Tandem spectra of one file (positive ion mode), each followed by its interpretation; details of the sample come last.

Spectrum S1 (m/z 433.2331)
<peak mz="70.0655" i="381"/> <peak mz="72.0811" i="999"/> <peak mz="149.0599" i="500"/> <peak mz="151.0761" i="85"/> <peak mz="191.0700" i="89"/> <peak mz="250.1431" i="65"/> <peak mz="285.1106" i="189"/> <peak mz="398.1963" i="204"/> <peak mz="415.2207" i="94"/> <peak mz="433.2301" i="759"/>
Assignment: Mass differences fit H2O + NH3 to 398.1963. Fragments with one fitting formula: 151.0761 C9H11O2+, 72.0811 C4H10N+, 70.0655 C4H8N+. Often a marker: 70.0655 (proline immonium); isomers are possible. Observed at 2.3 min.

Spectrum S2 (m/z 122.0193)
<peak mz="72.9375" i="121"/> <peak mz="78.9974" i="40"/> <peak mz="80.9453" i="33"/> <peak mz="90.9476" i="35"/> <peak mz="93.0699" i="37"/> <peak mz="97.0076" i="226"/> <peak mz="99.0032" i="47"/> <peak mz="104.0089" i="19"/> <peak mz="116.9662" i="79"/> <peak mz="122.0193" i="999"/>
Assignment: No confident match or formula. Observed at 2.4 min.

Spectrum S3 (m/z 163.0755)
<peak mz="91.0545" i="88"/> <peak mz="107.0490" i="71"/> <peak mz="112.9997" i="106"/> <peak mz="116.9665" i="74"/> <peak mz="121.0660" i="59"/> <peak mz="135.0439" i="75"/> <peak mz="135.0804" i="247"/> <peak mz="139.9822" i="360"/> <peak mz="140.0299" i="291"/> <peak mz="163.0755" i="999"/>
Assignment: Ion formula probably C10H11O2+. May be an in-source fragment. Observed at 2.5 min.

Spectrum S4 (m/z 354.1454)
<peak mz="130.0652" i="737"/>[C9H8N+] <peak mz="150.0551" i="999"/>[C8H8NO2+] <peak mz="152.0710" i="924"/>[C8H10NO2+] <peak mz="163.0867" i="352"/>[C9H11N2O+ (C10H9NO3 lost)] <peak mz="225.0870" i="496"/>[C10H13N2O4+ (C9H7N lost)] <peak mz="275.1189" i="169"/>[C18H15N2O+ (CH5NO3 lost)] <peak mz="281.1281" i="465"/>[C17H17N2O2+ (C2H3NO2 lost)] <peak mz="292.1440" i="150"/>[C18H18N3O+ (CH2O3 lost)] <peak mz="293.1293" i="163"/>[C18H17N2O2+ (CH3NO2 lost)] <peak mz="310.1537" i="331"/>
Assignment: Likely formula C19H19N3O4 ([M+H]+, ion C19H20N3O4+). Observed at 2.5 min.
Structure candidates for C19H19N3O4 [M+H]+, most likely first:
- Cc1ncc(CO)c(C2NC(C(=O)O)Cc3c2[nH]c2ccccc32)c1O (46%)
- Cc1ncc(CO)c(C=NC(Cc2c[nH]c3ccccc23)C(=O)O)c1O (9%)
- O=C(O)C1=CC(=CC=NC(Cc2c[nH]c3ccccc23)C(=O)O)CCN1 (3%)
- none of these (42%)

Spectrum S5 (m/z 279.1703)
<peak mz="69.0703" i="48"/>[C5H9+] <peak mz="70.0656" i="23"/> <peak mz="86.0966" i="999"/>[C5H12N+ (C10H11NO3 lost)] <peak mz="108.0442" i="35"/> <peak mz="120.0810" i="90"/>[C8H10N+ (C7H13NO3 lost)] <peak mz="124.0870" i="165"/> <peak mz="156.0115" i="143"/> <peak mz="166.0858" i="25"/> <peak mz="204.0438" i="260"/> <peak mz="279.1707" i="114"/>[precursor]
Assignment: Tentatively H-Leu-Phe-OH, CC(C)CC(N)C(=O)NC(Cc1ccccc1)C(=O)O or a related isomer (C15H22N2O3, [M+H]+). Class: Carboxylic acids and derivatives. Observed at 2.6 min.
Structure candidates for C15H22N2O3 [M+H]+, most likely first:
- H-Ile-Phe, CCC(C)C(N)C(=O)NC(Cc1ccccc1)C(=O)O (16%)
- H-Leu-Phe-OH, CC(C)CC(N)C(=O)NC(Cc1ccccc1)C(=O)O (12%)
- none of these (72%)

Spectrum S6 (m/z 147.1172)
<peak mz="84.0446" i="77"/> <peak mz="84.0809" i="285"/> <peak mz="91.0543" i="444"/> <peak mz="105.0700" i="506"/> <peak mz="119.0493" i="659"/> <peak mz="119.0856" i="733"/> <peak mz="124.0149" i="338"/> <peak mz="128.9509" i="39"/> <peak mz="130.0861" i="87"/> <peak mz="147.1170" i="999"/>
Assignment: Mass differences fit C2H4 to 119.0856, C3H6 to 105.0700, C4H8 to 91.0543. Fragments with one fitting formula: 119.0856 C9H11+, 105.0700 C8H9+, 91.0543 C7H7+. Often a marker: 91.0543 (benzyl or tropylium); isomers are possible. Observed at 2.6 min.

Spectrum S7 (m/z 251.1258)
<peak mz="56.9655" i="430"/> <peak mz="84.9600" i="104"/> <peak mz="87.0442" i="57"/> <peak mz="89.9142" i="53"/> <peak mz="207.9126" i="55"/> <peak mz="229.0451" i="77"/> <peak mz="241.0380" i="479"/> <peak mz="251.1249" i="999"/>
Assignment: Ion formula probably C12H20NaO4+. A better scan would help confirm this. Observed at 2.6 min.

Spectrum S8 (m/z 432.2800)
<peak mz="89.0600" i="999"/>[C4H9O2+ from *CCOCCO] <peak mz="133.0858" i="575"/>[C6H13O3+ from *CCOCCOCCO] <peak mz="145.0287" i="189"/>[C9H5O2+] <peak mz="149.0613" i="142"/> <peak mz="150.0637" i="170"/> <peak mz="175.9020" i="147"/> <peak mz="177.0552" i="276"/>[C10H9O3+] <peak mz="178.0583" i="244"/> <peak mz="209.8218" i="140"/>
Assignment: [M+NH4]+ of C18H38O10, probably Nonaethylene glycol, OCCOCCOCCOCCOCCOCCOCCOCCOCCO. Observed at 2.6 min.
Structure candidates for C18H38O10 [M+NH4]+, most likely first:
- Nonaethylene glycol, OCCOCCOCCOCCOCCOCCOCCOCCOCCO (81%)
- none of these (19%)

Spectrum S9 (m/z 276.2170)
<peak mz="50.0535" i="58"/> <peak mz="81.0700" i="64"/>[C6H9+ (C8H21NO4 lost)] <peak mz="98.0604" i="96"/>[C5H8NO+ (C9H22O3 lost)] <peak mz="101.0600" i="113"/>[C5H9O2+ (C9H21NO2 lost)] <peak mz="106.9838" i="61"/> <peak mz="123.1167" i="67"/>[C9H15+ (C5H15NO4 lost)] <peak mz="158.9541" i="67"/> <peak mz="233.0916" i="148"/> <peak mz="258.2061" i="384"/>[C14H28NO3+ (H2O lost)] <peak mz="276.2166" i="999"/>[precursor]
Assignment: Ion formula probably C14H30NO4+. Observed at 2.7 min.
Structure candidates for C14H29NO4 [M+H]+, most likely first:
- 2-(hydroxymethyl)-1-octylpiperidine-3,4,5-triol, CCCCCCCCN1CC(O)C(O)C(O)C1CO (38%)
- CCCCCCCCC(O)C1NC(CO)C(O)C1O (4%)
- 2,5-bis(hydroxymethyl)-1-octylpyrrolidine-3,4-diol, CCCCCCCCN1C(CO)C(O)C(O)C1CO (4%)
- 1-(4-ethylhexyl)-2-(hydroxymethyl)piperidine-3,4,5-triol, CCC(CC)CCCN1CC(O)C(O)C(O)C1CO (4%)
- none of these (50%)

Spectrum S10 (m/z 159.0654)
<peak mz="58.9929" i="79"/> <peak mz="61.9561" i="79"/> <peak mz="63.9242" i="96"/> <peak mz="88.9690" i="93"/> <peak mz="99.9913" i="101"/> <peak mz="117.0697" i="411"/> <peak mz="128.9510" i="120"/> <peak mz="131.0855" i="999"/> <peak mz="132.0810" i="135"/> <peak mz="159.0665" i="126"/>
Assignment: Mass differences fit C3H9N to 99.9913. Observed at 2.7 min.

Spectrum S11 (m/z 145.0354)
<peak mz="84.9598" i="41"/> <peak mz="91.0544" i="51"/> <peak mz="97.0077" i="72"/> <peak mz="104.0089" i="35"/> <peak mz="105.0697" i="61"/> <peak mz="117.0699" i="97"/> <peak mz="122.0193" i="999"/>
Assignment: No annotation. Observed at 2.7 min.

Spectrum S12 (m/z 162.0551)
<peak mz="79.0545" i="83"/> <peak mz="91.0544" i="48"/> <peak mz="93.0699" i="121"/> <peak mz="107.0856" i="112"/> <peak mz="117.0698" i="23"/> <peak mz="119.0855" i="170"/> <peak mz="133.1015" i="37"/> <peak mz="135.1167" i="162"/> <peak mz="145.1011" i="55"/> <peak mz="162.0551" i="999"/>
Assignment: Ion formula probably C9H8NO2+. Observed at 2.8 min.

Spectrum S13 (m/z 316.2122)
<peak mz="84.0809" i="219"/>[C5H10N+] <peak mz="93.0803" i="39"/> <peak mz="101.0602" i="39"/> <peak mz="112.0760" i="307"/>[C6H10NO+] <peak mz="127.0390" i="42"/>[C6H7O3+ (C10H23NO2 lost)] <peak mz="130.0865" i="999"/>[C6H12NO2+ (C10H18O3 lost)] <peak mz="150.0013" i="38"/> <peak mz="200.9193" i="37"/> <peak mz="217.9345" i="39"/> <peak mz="316.2126" i="368"/>[precursor]
Assignment: Likely formula C16H29NO5 ([M+H]+, ion C16H30NO5+). Observed at 2.8 min.

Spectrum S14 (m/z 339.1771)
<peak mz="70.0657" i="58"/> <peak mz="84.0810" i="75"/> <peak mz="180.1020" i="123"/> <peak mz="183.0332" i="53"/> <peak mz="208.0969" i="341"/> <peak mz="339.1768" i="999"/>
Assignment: Fragments with one fitting formula: 84.0810 C5H10N+, 70.0657 C4H8N+. Often a marker: 84.0810 (lysine or pipecolate immonium), 70.0657 (proline immonium); isomers are possible. Observed at 2.9 min.

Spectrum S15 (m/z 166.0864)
<peak mz="84.9599" i="381"/> <peak mz="102.9702" i="66"/> <peak mz="106.0652" i="334"/>[C7H8N+ (C2H4O2 lost)] <peak mz="107.0730" i="68"/>[C7H9N+•] <peak mz="114.9901" i="10"/> <peak mz="120.0808" i="253"/>[C8H10N+ (CH2O2 lost)] <peak mz="142.9670" i="50"/> <peak mz="143.9970" i="13"/> <peak mz="148.0756" i="26"/>[C9H10NO+ (H2O lost)] <peak mz="166.0864" i="999"/>[precursor]
Assignment: Likely formula C9H11NO2 ([M+H]+, ion C9H12NO2+). Observed at 3.0 min.
Structure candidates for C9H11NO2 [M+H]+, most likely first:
- 3-(4-Aminophenyl)propionic acid, Nc1ccc(CCC(=O)O)cc1 (42%)
- 3-(3-aminophenyl)propanoic acid, Nc1cccc(CCC(=O)O)c1 (3%)
- none of these (55%)

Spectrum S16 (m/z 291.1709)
<peak mz="81.0701" i="293"/>[C6H9+] <peak mz="105.0701" i="239"/>[C8H9+ (C8H14N2O3 lost)] <peak mz="107.0855" i="229"/>[C8H11+ (C8H12N2O3 lost)] <peak mz="109.0648" i="542"/>[C7H9O+ (C9H14N2O2 lost)] <peak mz="131.0855" i="282"/>[C10H11+ (C6H12N2O3 lost)] <peak mz="135.0805" i="999"/>[C9H11O+ (C7H12N2O2 lost)] <peak mz="145.1012" i="286"/>[C11H13+ (C5H10N2O3 lost)] <peak mz="166.0863" i="860"/>[C9H12NO2+ (C7H11NO lost)] <peak mz="217.1594" i="415"/>[C15H21O+ (CH2N2O2 lost)] <peak mz="273.1861" i="567"/>
Assignment: Ion formula probably C16H23N2O3+. Observed at 3.0 min.

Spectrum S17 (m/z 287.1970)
<peak mz="69.9271" i="58"/> <peak mz="105.0698" i="84"/>[C8H9+ (C6H18N2O4 lost)] <peak mz="112.9204" i="70"/> <peak mz="123.0442" i="100"/>[C7H7O2+ (C7H20N2O2 lost)] <peak mz="177.0911" i="279"/>[C11H13O2+ (C3H14N2O2 lost)] <peak mz="209.0179" i="77"/> <peak mz="269.1877" i="153"/> <peak mz="287.1975" i="999"/>[precursor]
Assignment: Ion formula C14H27N2O4+; adduct and structure open. A better scan would help confirm this. Observed at 3.1 min.

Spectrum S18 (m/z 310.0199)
<peak mz="81.0698" i="31"/> <peak mz="99.0807" i="90"/> <peak mz="123.0678" i="37"/> <peak mz="124.0766" i="29"/> <peak mz="142.0860" i="28"/> <peak mz="228.0479" i="999"/>[C13H10NOS+ (H2O3S lost)] <peak mz="229.0553" i="321"/>[C13H11NOS+•] <peak mz="240.1053" i="28"/> <peak mz="292.1534" i="85"/> <peak mz="310.0214" i="210"/>[precursor]
Assignment: Ion formula probably C13H12NO4S2+. Observed at 3.1 min.

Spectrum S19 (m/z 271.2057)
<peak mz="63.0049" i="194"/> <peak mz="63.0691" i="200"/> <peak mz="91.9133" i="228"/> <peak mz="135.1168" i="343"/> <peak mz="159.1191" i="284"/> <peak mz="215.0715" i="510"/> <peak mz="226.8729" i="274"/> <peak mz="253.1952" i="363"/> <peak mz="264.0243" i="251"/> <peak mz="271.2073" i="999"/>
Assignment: Ion formula probably C19H27O+. Observed at 3.3 min.

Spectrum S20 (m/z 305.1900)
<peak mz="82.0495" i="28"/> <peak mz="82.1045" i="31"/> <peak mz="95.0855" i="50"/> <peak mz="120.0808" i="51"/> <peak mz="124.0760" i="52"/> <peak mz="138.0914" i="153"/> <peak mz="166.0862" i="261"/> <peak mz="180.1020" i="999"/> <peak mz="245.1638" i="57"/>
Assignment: Fragments with one fitting formula: 95.0855 C7H11+. Observed at 3.4 min.

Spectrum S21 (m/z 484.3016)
<peak mz="52.0052" i="60"/> <peak mz="110.0714" i="790"/>[C5H8N3+] <peak mz="112.0861" i="87"/>[C5H10N3+] <peak mz="156.0767" i="330"/>[C6H10N3O2+] <peak mz="201.0687" i="68"/> <peak mz="484.3031" i="999"/>[precursor]
Assignment: Ion formula probably C24H42N3O7+. This ion alone may not settle the call. Observed at 3.4 min.

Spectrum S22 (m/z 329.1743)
<peak mz="105.0700" i="157"/>[C8H9+] <peak mz="131.0852" i="161"/>[C10H11+ (C10H14O4 lost)] <peak mz="145.1013" i="372"/>[C11H13+ (C9H12O4 lost)] <peak mz="159.0810" i="396"/>[C11H11O+ (C9H14O3 lost)] <peak mz="159.1171" i="440"/>[C12H15+ (C8H10O4 lost)] <peak mz="173.1325" i="198"/>[C13H17+ (C7H8O4 lost)] <peak mz="265.1942" i="200"/> <peak mz="311.1658" i="196"/>[C20H23O3+ (H2O lost)] <peak mz="311.2002" i="802"/> <peak mz="329.1745" i="999"/>[precursor]
Assignment: Ion formula C20H25O4+; adduct and structure open. Observed at 3.4 min.
Structure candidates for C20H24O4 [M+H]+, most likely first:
- Crocetin, CC(C=CC=C(C)C(=O)O)=CC=CC=C(C)C=CC=C(C)C(=O)O (23%)
- none of these (77%)

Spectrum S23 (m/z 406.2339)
<peak mz="84.8702" i="58"/> <peak mz="86.0966" i="163"/>[C5H12N+] <peak mz="112.1120" i="114"/>[C7H14N+] <peak mz="169.1335" i="434"/>[C9H17N2O+] <peak mz="195.2459" i="72"/> <peak mz="213.1595" i="999"/>[C11H21N2O2+ (C10H11NO3 lost)] <peak mz="284.8144" i="71"/>
Assignment: Likely formula C21H31N3O5 ([M+H]+, ion C21H32N3O5+). A better scan would help confirm this. Observed at 3.5 min.

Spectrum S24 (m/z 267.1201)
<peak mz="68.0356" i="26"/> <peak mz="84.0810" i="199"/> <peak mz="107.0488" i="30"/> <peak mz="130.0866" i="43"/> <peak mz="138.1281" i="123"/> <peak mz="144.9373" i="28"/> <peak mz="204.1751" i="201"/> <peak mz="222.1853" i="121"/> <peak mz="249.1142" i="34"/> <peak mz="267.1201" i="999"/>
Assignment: Fragments with one fitting formula: 130.0866 C6H12NO2+, 84.0810 C5H10N+. Often a marker: 84.0810 (lysine or pipecolate immonium); isomers are possible. Observed at 3.5 min.

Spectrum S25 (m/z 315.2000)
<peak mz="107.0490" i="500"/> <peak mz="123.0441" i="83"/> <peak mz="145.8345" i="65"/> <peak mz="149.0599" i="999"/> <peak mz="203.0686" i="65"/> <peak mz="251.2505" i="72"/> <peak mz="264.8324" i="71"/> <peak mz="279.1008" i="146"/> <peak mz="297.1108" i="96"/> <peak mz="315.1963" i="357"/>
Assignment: Fragments with one fitting formula: 107.0490 C7H7O+. Observed at 3.5 min.

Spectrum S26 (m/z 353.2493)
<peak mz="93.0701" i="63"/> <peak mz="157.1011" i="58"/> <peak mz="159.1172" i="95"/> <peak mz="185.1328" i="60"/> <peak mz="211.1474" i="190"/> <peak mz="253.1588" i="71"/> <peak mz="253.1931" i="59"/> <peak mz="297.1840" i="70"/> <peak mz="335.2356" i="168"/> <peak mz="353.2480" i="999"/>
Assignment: Fragments with one fitting formula: 159.1172 C12H15+, 157.1011 C12H13+, 93.0701 C7H9+. Observed at 3.6 min.

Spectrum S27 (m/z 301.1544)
<peak mz="91.9130" i="77"/> <peak mz="124.0756" i="73"/>[C7H10NO+ (C10H11NO2 lost)] <peak mz="148.0756" i="999"/>[C9H10NO+ (C8H11NO2 lost)] <peak mz="159.1171" i="50"/>[C12H15+ (C5H6N2O3 lost)] <peak mz="204.0908" i="52"/> <peak mz="227.1178" i="95"/>[C14H15N2O+ (C3H6O2 lost)] <peak mz="241.0974" i="182"/>[C14H13N2O2+ (C3H8O lost)] <peak mz="255.1122" i="754"/>[C15H15N2O2+ (C2H6O lost)] <peak mz="283.1089" i="94"/> <peak mz="301.1510" i="83"/>
Assignment: Ion formula C17H21N2O3+; adduct and structure open. A better scan would help confirm this. Observed at 3.6 min.

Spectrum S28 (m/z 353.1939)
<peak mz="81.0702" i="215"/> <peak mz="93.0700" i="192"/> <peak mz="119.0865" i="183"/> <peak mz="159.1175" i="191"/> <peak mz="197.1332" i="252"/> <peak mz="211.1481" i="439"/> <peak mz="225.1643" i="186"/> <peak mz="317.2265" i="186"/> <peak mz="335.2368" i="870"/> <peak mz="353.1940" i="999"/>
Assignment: Fragments with one fitting formula: 159.1175 C12H15+, 93.0700 C7H9+, 81.0702 C6H9+. Observed at 3.7 min.

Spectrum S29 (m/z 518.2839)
<peak mz="86.0965" i="108"/>[C5H12N+] <peak mz="104.1070" i="999"/>[C5H14NO+] <peak mz="107.8793" i="49"/> <peak mz="146.9817" i="102"/>[C2H5NaO4P+] <peak mz="155.9533" i="48"/> <peak mz="179.0204" i="50"/> <peak mz="184.0732" i="63"/> <peak mz="206.0550" i="78"/>[C5H14NNaO4P+] <peak mz="335.2188" i="209"/>[C18H32NaO4+ (C5H14NO4P lost)]
Assignment: Likely formula C23H46NO8P ([M+Na]+, ion C23H46NNaO8P+). Class: Glycerophospholipids. Observed at 3.7 min.

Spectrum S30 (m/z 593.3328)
<peak mz="164.0707" i="30"/> <peak mz="180.1021" i="22"/> <peak mz="271.1442" i="37"/> <peak mz="285.1595" i="101"/>[C17H21N2O2+] <peak mz="343.1656" i="434"/>[C19H23N2O4+] <peak mz="344.1731" i="999"/>[C19H24N2O4+•] <peak mz="345.1766" i="95"/> <peak mz="468.2495" i="102"/>[C26H34N3O5+ (C7H11NO lost)] <peak mz="469.2565" i="51"/> <peak mz="593.3337" i="96"/>[precursor]
Assignment: Likely formula C33H44N4O6 ([M+H]+, ion C33H45N4O6+). Class: Tetrapyrroles and derivatives. Observed at 3.8 min.
Structure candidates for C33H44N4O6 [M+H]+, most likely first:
- CCC1=C(C)C(Cc2[nH]c(C=C3N=C(CC4NC(=O)C(C)C4CC)C(C)=C3CCC(=O)O)c(CCC(=O)O)c2C)NC1=O (in silico) (16%)
- none of these (84%)

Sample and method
Species: Mus musculus
Instrument: Q Exactive
Method: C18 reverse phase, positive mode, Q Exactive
Time: day -1
Material: feces
Strain: C57BL/6N
Setting: chronic disruption of rhythms
Treatment: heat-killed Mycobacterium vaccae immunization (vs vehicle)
Latitude and longitude as deposited: 40.10 N, 107.25 W
Social defeat: SHC
Data set: ONR Primary - Stool
Keywords: GNPS, stool, sleep, metabolomics
Accession: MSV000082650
